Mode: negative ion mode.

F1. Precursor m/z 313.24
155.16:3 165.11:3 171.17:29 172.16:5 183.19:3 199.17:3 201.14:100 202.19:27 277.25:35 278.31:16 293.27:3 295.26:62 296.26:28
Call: Tentative composition C18H33O4-. A better scan would help confirm this. RT = 4728 s CE 35.

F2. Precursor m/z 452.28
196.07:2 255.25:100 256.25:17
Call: Tentative composition C21H43NO7P-. A better scan would help confirm this. RT = 5122 s CE 35.

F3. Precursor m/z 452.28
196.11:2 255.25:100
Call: Tentative composition C21H43NO7P-. A better scan would help confirm this. RT = 5116 s CE 35.

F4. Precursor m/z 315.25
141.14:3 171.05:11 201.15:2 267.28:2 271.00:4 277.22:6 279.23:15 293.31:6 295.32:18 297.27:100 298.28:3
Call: Tentative composition C18H35O4-. A better scan would help confirm this. RT = 4882 s CE 35.

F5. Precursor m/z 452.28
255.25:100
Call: Tentative composition C21H43NO7P-. A better scan would help confirm this. RT = 5022 s CE 35.

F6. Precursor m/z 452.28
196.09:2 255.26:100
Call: A weak lead: LPE 16:0, C21H44NO7P, [M-H]-. A better scan would help confirm this. Estimated probability 0.61. RT = 5142 s CE 35.

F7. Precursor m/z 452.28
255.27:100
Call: Tentative composition C21H43NO7P-. A better scan would help confirm this. RT = 5019 s CE 35.

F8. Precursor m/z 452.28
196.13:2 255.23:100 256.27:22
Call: A weak lead: LPE 16:0, C21H44NO7P, [M-H]-. Estimated probability 0.65. RT = 5145 s CE 35.

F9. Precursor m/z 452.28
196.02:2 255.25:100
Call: Tentative composition C21H43NO7P-. A better scan would help confirm this. RT = 5113 s CE 35.

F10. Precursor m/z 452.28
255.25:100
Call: Tentative composition C21H43NO7P-. A better scan would help confirm this. RT = 5136 s CE 35.

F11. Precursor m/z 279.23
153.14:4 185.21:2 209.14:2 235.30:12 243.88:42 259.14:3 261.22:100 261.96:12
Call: Ion formula C18H31O2-; adduct and structure open. A better scan would help confirm this. Estimated probability 0.94. RT = 4843 s CE 35.

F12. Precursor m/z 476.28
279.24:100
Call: Tentative composition C23H43NO7P-. A better scan would help confirm this. RT = 4826 s CE 35.

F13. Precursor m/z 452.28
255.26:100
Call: Tentative composition C21H43NO7P-. A better scan would help confirm this. RT = 5139 s CE 35.

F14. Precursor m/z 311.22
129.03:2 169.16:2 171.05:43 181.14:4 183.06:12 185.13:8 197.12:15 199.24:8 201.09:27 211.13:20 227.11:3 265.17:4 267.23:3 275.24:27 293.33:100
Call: Tentative composition C18H31O4-. A better scan would help confirm this. RT = 4716 s CE 35.

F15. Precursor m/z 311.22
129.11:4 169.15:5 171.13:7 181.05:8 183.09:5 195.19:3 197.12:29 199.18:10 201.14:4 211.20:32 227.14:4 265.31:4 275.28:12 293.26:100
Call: Tentative composition C18H31O4-. A better scan would help confirm this. RT = 4797 s CE 35.

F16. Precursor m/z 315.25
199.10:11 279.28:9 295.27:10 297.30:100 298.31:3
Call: Tentative composition C18H35O4-. RT = 4915 s CE 35.

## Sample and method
Listed for the study as a whole: food metagenome, blank sample
MS platform: LTQ-FT (Thermo Fisher Scientific)
Sample: food: Tofu; organism: food metagenome
Data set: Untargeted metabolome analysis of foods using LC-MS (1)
